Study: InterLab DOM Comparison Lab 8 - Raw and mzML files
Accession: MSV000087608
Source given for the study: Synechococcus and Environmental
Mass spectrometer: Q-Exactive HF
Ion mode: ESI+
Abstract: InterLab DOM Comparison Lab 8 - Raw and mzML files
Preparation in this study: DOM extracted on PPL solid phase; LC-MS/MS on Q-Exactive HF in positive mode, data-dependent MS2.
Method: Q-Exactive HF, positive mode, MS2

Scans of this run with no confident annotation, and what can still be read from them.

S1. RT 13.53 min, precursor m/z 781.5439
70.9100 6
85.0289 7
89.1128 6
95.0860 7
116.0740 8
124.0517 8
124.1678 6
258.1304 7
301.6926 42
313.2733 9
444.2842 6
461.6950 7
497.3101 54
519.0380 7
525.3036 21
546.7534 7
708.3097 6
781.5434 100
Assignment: Small ions: 95.0860 C7H11+, 85.0289 C4H5O2+. Formula: undetermined. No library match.

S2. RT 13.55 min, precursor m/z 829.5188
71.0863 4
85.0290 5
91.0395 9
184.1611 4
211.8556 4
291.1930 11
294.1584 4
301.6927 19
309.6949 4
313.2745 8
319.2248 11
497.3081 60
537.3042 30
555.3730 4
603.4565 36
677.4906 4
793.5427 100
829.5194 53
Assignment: Neutral losses: HCl to 793.5427. Small ions: 91.0395 C3H7O3+. Formula: undetermined. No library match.

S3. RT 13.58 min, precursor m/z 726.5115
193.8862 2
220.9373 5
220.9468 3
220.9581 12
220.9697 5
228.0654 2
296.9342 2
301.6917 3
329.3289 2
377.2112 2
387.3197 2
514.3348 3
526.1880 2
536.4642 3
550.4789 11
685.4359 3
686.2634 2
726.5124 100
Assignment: Tentative composition C38H73NNaO10+. A better scan would help confirm this.

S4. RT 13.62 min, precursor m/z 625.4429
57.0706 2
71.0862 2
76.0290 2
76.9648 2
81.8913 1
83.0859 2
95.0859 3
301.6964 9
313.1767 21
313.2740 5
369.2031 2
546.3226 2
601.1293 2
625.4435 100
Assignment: Tentative composition C37H62NaO6+. Another ion of the same compound would help confirm this.

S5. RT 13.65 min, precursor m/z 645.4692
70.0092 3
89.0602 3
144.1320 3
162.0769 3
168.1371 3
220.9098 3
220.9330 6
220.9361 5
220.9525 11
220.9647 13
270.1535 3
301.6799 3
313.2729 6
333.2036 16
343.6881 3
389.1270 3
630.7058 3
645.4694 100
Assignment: Tentative composition C37H66NaO7+. A better scan would help confirm this.

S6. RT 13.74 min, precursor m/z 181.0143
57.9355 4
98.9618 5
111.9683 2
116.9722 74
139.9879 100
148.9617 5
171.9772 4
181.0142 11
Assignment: Reads as inorganic or metal-containing ion.

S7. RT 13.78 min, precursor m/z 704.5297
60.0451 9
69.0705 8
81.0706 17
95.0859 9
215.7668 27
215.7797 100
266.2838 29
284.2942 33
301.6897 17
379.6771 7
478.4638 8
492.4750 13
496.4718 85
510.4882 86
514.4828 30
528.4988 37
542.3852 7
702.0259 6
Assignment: Neutral losses: C6H8O6 to 528.4988. Ion C38H74NO10+, likely [M+H]+ of C38H73NO10; structure open.
Possible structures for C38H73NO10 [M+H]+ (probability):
- Alpha-Galactouronosylceramide II, CCCCCCCCCCCCCCCC(O)C(COC1OC(C(=O)O)C(O)C(O)C1O)NC(=O)C(O)CCCCCCCCCCCC, p=49%
- not listed, p=51%

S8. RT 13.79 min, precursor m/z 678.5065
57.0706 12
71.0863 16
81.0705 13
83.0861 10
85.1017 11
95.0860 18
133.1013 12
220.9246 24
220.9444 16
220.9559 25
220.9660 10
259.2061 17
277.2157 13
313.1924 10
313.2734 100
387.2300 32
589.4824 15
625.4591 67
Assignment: Small ions: 133.1013 C10H13+, 95.0860 C7H11+, 85.1017 C6H13+, 83.0861 C6H11+, 81.0705 C6H9+. Formula: undetermined. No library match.
